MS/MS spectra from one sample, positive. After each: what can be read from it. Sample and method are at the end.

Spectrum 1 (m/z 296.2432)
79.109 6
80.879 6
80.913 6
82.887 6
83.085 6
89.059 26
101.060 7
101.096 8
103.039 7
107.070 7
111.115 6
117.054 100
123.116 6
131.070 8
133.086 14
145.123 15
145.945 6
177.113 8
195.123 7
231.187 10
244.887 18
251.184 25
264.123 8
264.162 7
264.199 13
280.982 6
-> Tentative composition C14H34NO5+. Confidence 0.61. Eluted at 897 s.
Possible structures for C14H30O5 [M+NH4]+ (probability): 15% CCCCOCCOCCOCC(OCC)OCC (in silico); 85% not listed
Peak assignments: m/z 83.085 C6H11+; m/z 89.059 C4H9O2+; m/z 101.060 C5H9O2+; m/z 101.096 C6H13O+; m/z 103.039 C4H7O3+; m/z 107.070 C4H11O3+; m/z 111.115 C8H15+; m/z 117.054 C5H9O3+; m/z 123.116 C9H15+; m/z 131.070 C6H11O3+; m/z 133.086 C6H13O3+; m/z 145.123 C8H17O2+; m/z 195.123 C8H19O5+; m/z 251.184 C12H27O5+ loss of C2H7N

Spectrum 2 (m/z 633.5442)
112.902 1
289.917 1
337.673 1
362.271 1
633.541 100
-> Reads as inorganic or metal-containing ion. Confidence 0.65. Eluted at 829 s.

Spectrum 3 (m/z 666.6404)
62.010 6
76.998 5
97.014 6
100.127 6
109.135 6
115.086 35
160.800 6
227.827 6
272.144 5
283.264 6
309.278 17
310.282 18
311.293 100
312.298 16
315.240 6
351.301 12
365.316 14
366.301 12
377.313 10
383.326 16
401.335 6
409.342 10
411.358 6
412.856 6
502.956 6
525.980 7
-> Tentative composition C42H84NO4+. Eluted at 734 s.

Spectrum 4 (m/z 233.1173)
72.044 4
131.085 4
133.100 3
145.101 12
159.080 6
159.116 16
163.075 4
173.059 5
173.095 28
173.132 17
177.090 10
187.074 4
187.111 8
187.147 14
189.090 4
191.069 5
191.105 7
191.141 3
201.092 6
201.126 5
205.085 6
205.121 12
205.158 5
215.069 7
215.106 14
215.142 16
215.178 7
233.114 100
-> Precursor loses H2O to 215.106, CO to 205.121, C2H4O2 to 173.095, C2H2O3 to 159.116. By mass alone: 173.132 C13H17+, 159.116 C12H15+, 145.101 C11H13+, 133.100 C10H13+, 131.085 C10H11+, 72.044 C3H6NO+. No confident formula. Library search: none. Eluted at 924 s.

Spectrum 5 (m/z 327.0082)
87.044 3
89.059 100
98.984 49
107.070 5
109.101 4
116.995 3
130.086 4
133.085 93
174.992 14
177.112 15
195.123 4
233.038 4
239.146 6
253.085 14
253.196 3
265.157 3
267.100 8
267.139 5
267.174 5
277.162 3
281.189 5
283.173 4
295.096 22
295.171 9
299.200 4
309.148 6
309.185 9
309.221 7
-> Tentative composition C9H19Cl3O4P+. This scan alone may not settle the call. Eluted at 903 s.

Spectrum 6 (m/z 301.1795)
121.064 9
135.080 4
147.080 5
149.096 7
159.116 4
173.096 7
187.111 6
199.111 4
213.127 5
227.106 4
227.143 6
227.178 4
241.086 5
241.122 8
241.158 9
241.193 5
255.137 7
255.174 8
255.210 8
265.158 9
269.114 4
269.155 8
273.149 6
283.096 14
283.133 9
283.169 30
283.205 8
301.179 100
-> Composition C19H25O3+; not identified further. Confidence 1.00. Eluted at 920 s.
Possible structures for C19H24O3 [M+H]+ (probability): 12% CC12C=CC(=O)C=C1CCC1C2C(O)CC2(C)C(=O)CCC12; 5% Testolactone, CC12CCC3C(CCC4=CC(=O)C=CC43C)C1CCC(=O)O2; 83% not listed
Peak assignments: m/z 121.064 C8H9O+; m/z 135.080 C9H11O+; m/z 147.080 C10H11O+; m/z 149.096 C10H13O+; m/z 159.116 C12H15+; m/z 173.096 C12H13O+; m/z 187.111 C13H15O+; m/z 199.111 C14H15O+; m/z 213.127 C15H17O+ loss of C4H8O2; m/z 227.106 C15H15O2+ loss of C4H10O; m/z 227.143 C16H19O+ loss of C3H6O2; m/z 227.178 C17H23+ loss of C2H2O3; m/z 241.122 C16H17O2+ loss of C3H8O; m/z 241.158 C17H21O+ loss of C2H4O2; m/z 255.137 C17H19O2+ loss of C2H6O; m/z 255.174 C18H23O+ loss of CH2O2; m/z 265.158 C19H21O+ loss of 2 H2O; m/z 301.179 C19H25O3+ precursor

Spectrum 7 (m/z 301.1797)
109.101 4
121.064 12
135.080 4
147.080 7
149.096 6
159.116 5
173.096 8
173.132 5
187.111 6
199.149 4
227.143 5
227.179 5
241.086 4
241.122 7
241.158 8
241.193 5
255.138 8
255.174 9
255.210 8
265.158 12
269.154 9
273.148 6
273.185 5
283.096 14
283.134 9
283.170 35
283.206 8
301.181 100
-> Precursor loses C2H4 to 273.148, 2 H2O to 265.158, C2H4O2 to 241.158, C2H2O3 to 227.179. By mass alone: 173.132 C13H17+, 159.116 C12H15+, 149.096 C10H13O+, 121.064 C8H9O+, 109.101 C8H13+. No confident formula. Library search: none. Eluted at 959 s.

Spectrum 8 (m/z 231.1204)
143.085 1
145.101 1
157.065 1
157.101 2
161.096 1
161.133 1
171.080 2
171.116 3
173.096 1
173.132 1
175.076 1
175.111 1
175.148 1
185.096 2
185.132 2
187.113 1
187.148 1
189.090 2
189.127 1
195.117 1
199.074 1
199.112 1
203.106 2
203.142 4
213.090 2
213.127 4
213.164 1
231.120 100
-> Composition C9H20NaO5+; not identified further. Another ion of the same compound would help confirm this. Eluted at 901 s.

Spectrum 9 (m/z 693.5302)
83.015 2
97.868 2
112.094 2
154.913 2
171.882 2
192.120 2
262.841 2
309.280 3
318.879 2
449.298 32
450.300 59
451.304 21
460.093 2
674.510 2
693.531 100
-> Tentative composition C38H72N2NaO7+. What was isolated is the M+2 isotope of that ion. Eluted at 800 s.

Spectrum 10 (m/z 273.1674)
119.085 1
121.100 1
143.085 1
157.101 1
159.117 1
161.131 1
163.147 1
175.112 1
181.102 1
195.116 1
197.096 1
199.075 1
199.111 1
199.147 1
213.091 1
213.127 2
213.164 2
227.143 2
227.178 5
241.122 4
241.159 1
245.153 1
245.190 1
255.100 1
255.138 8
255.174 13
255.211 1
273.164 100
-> By mass alone: 157.101 C12H13+, 121.100 C9H13+. No confident formula. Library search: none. Eluted at 891 s.

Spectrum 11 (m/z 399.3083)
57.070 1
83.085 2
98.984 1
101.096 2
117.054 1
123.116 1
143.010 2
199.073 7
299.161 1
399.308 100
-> By mass alone: 123.116 C9H15+, 117.054 C5H9O3+, 101.096 C6H13O+, 83.085 C6H11+, 57.070 C4H9+. Tentative formulas, best first: C21H44NaO5+ (score 0.20, explains 90%). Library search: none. Eluted at 736 s.

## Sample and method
Source given for the study: environmental samples
MS platform: LTQ Orbitrap Elite
Preparation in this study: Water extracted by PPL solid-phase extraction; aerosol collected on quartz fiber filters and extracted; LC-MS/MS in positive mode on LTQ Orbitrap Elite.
Extract: PPL solid-phase extraction
Latitude and longitude as deposited: 32.55 N, 117.08 W
Setting: river water (Tijuana River)
Site: Tijuana River
Method: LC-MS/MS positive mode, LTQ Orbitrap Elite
Material: seawater or river water
Data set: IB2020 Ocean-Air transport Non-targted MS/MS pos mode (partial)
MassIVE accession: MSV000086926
